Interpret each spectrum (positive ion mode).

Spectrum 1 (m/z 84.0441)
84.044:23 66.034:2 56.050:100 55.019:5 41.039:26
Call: Ion C4H6NO+, likely [M+H]+ of C4H5NO; structure open. (p = 0.78).
Possible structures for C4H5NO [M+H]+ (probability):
1H-pyrrol-2-ol, Oc1ccc[nH]1 (0.07)
3-methylideneazetidin-2-one, C=C1CNC1=O (0.05)
allyl isocyanate, C=CCN=C=O (0.04)
other (0.84)
Peak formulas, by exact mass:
41.039 C3H5+
55.019 C3H3O+
56.050 C3H6N+
84.044 precursor

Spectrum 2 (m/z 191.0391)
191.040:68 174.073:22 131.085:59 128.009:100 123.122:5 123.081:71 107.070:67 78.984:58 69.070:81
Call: By mass alone: 69.070 C5H9+.

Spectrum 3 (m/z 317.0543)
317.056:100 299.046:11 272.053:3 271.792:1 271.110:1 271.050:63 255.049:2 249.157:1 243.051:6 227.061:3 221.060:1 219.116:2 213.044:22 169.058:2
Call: Losses from the precursor: H2O to 299.046, CH2O2 to 271.050. Candidate ion formulas, none certain: C10H13N4O6S+, score 0.53. Top candidate: [M+H]+ of C10H12N4O6S. Under C10H13N4O6S+: fragments: 299.046 C10H11N4O5S+, 271.050 C9H11N4O4S+, 227.061 C8H11N4O2S+.

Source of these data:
Species: Homo sapiens
Acquired on: 6545 Q-TOF LC/MS
Study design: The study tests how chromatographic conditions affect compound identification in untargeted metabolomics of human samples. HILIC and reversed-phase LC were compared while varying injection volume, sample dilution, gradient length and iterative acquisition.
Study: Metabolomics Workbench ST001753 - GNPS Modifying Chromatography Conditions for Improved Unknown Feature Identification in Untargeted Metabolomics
Keywords: GNPS
Repository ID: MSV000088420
